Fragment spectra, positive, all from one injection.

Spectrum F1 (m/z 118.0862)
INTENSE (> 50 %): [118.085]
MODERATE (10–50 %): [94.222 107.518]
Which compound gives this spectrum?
Composition C5H12NO2+; not identified further. A better scan would help confirm this. RT 2.2 min.

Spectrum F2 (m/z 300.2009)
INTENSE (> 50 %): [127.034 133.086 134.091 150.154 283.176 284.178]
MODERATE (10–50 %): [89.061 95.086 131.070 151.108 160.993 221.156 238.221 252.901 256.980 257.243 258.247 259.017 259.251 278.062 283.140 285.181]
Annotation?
Composition C12H30NO7+; not identified further. A better scan would help confirm this. Some main peaks are unassigned, so the spectrum may be mixed. RT 2.2 min.

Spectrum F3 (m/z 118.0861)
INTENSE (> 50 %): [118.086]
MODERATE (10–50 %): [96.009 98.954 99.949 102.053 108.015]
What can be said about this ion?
Best ion formula, uncertain: C5H12NO2+. RT 2.3 min.

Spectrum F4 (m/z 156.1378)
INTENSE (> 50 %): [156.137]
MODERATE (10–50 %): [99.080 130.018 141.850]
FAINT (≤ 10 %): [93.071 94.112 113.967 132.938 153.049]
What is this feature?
Best ion formula, uncertain: C9H18NO+. A better scan would help confirm this. RT 2.3 min.

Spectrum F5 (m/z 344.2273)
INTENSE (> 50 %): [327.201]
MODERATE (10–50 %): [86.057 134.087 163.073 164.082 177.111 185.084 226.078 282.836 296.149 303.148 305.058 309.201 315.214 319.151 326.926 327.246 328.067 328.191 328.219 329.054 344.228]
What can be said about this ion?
Composition C14H34NO8+; not identified further. A better scan would help confirm this. Some main peaks are unassigned, so the spectrum may be mixed. RT 2.4 min.

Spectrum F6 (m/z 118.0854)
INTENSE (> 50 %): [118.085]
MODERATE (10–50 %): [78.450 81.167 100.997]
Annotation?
Best ion formula, uncertain: C5H12NO2+. A better scan would help confirm this. RT 2.4 min.

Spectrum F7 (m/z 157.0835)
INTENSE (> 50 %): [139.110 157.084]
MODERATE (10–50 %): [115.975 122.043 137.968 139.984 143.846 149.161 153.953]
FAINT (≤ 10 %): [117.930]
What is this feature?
Best ion formula, uncertain: C6H14NaO3+. Another ion of the same compound would help confirm this. Some main peaks are unassigned, so the spectrum may be mixed. RT 2.4 min.

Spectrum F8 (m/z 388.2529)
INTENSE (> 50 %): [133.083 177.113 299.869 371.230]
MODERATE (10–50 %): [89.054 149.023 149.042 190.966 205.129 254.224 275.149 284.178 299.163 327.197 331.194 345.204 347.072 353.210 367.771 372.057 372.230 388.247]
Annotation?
Best ion formula, uncertain: C16H38NO9+. A better scan would help confirm this. Some main peaks are unassigned, so the spectrum may be mixed. RT 2.5 min.

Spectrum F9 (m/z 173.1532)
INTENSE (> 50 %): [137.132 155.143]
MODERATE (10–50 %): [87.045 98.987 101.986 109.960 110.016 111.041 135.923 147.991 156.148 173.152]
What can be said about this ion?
Best ion formula, uncertain: C10H21O2+. Confidence 0.82. RT 2.6 min.
Peak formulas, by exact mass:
87.045 C4H7O2+
137.132 C10H17+
155.143 C10H19O+
173.152 C10H21O2+ (precursor)
Possible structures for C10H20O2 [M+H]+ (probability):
8% 1-[1-(1-hydroxyethyl)cyclohexyl]ethanol, CC(O)C1(C(C)O)CCCCC1
6% 3,3,6,6-tetramethylcyclohexane-1,2-diol, CC1(C)CCC(C)(C)C(O)C1O
5% 1-(2-methyloxan-2-yl)butan-1-ol, CCCC(O)C1(C)CCCCO1
3% 2,5-diethyl-2,5-dimethyloxolan-3-ol, CCC1(C)CC(O)C(C)(CC)O1
78% not listed

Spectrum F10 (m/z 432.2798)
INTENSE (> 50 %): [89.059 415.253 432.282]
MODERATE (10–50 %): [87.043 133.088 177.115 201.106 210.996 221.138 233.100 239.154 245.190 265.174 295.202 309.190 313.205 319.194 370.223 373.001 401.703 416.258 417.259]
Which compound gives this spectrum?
Composition C18H42NO10+; not identified further. A better scan would help confirm this. RT 2.7 min.

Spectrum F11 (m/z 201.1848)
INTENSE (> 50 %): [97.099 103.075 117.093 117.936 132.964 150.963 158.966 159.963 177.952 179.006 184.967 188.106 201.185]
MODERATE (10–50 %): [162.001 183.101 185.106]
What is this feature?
Composition C12H25O2+; not identified further. A better scan would help confirm this. Some main peaks are unassigned, so the spectrum may be mixed. RT 2.8 min.

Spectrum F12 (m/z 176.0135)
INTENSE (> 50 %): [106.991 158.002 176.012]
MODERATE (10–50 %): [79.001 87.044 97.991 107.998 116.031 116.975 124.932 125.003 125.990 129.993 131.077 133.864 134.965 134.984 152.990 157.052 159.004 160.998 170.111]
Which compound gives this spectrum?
Losses from the precursor: H2O to 158.002. No formula scored well. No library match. RT 2.8 min.

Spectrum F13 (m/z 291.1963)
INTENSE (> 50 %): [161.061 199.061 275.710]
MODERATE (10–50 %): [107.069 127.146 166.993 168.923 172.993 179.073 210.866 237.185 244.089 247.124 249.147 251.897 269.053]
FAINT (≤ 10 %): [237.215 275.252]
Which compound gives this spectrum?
Likely formula C18H26O3 ([M+H]+, ion C18H27O3+). Some main peaks are unassigned, so the spectrum may be mixed. RT 2.8 min.

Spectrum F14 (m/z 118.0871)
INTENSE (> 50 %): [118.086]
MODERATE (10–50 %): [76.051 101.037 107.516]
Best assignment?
Best ion formula, uncertain: C5H12NO2+. A better scan would help confirm this. RT 2.9 min.

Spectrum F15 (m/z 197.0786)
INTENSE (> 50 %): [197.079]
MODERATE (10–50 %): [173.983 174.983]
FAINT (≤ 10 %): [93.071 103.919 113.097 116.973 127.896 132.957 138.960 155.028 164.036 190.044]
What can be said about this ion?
Best ion formula, uncertain: C8H14NaO4+. Another ion of the same compound would help confirm this. RT 2.9 min.

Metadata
Source given for the study: Homo sapiens
Acquired on: maXis
Method: UPLC-Q-TOF maXis positive mode
Material: personal beauty product
Project: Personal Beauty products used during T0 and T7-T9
